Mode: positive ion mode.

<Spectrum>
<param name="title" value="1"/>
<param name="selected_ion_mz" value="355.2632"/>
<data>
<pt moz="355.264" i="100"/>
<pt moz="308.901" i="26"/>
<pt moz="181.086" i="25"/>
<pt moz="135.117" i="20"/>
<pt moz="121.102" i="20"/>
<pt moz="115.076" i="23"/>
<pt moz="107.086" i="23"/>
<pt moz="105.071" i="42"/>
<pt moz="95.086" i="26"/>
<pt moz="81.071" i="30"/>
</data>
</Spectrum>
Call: Fragments with one fitting formula: 135.117 C10H15+, 107.086 C8H11+, 105.071 C8H9+, 95.086 C7H11+, 81.071 C6H9+. RT = 12.6 min

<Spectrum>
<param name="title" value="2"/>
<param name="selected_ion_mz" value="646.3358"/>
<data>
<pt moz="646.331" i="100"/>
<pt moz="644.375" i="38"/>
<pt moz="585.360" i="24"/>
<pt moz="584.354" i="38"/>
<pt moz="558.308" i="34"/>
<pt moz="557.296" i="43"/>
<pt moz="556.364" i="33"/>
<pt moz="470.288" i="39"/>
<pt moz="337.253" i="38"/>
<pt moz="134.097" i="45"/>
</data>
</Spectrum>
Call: Fragments with one fitting formula: 134.097 C9H12N+. Formula candidates: C38H48NO8+, score 0.13. RT = 12.6 min

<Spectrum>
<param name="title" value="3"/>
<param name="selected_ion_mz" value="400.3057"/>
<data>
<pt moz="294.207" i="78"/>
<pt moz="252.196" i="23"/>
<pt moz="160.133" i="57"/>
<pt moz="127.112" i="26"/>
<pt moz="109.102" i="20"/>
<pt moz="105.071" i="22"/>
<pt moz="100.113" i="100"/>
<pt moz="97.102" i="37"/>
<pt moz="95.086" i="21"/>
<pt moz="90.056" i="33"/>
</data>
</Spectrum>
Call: Fragments with one fitting formula: 105.071 C8H9+, 100.113 C6H14N+, 97.102 C7H13+, 95.086 C7H11+, 90.056 C3H8NO2+. Formula candidates: C22H42NO5+, score 0.82. RT = 12.7 min

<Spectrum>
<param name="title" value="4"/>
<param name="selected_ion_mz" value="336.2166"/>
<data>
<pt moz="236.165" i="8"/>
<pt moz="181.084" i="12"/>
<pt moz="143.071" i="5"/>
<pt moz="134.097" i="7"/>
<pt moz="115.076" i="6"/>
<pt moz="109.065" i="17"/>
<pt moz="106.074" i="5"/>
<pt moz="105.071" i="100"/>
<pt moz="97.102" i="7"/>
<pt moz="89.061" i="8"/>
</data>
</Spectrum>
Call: Ion formula probably C19H30NO4+. (p = 0.79). RT = 12.7 min

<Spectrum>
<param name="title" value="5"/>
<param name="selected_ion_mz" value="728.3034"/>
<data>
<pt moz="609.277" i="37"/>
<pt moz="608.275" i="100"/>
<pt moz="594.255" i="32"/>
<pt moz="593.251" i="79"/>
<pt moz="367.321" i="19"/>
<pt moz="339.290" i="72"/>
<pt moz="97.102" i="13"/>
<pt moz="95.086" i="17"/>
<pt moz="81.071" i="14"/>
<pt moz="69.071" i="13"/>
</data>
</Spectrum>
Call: Fragments with one fitting formula: 97.102 C7H13+, 95.086 C7H11+, 81.071 C6H9+, 69.071 C5H9+. Formula candidates: C34H51NO14P+, score 0.09. RT = 12.7 min

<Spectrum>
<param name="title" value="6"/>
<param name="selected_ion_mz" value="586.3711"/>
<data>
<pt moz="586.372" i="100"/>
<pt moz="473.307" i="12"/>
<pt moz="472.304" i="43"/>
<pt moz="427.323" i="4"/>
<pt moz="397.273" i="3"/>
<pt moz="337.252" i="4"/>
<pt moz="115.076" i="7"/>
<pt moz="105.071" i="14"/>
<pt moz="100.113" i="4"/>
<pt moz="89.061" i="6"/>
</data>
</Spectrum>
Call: Fragments with one fitting formula: 105.071 C8H9+, 100.113 C6H14N+, 89.061 C4H9O2+. RT = 12.7 min

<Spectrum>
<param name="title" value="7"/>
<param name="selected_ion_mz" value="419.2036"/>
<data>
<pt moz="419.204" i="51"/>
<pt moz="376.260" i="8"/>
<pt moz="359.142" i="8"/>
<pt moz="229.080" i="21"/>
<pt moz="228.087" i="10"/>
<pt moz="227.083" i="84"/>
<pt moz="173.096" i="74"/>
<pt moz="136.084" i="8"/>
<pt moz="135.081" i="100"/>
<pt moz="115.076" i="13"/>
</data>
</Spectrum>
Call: Ion formula probably C21H32NaO7+. (p = 0.70). RT = 12.8 min

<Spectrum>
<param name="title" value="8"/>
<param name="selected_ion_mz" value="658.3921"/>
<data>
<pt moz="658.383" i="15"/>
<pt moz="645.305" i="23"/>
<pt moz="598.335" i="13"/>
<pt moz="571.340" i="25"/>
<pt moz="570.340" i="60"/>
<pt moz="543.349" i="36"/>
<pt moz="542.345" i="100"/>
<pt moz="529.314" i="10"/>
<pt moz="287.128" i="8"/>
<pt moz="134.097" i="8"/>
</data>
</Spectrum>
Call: Ion formula probably C35H57NNaO9+. Another ion of the same compound would help confirm this. (p = 0.70). RT = 12.8 min

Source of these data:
Organism: Fusarium fujikuroi
Acquired on: Q Exactive
Medium: high-nitrogen ICI medium (60 mM NH4NO3)
Material: culture extract
Treatment: unconditioned medium control
Study: Fusarium
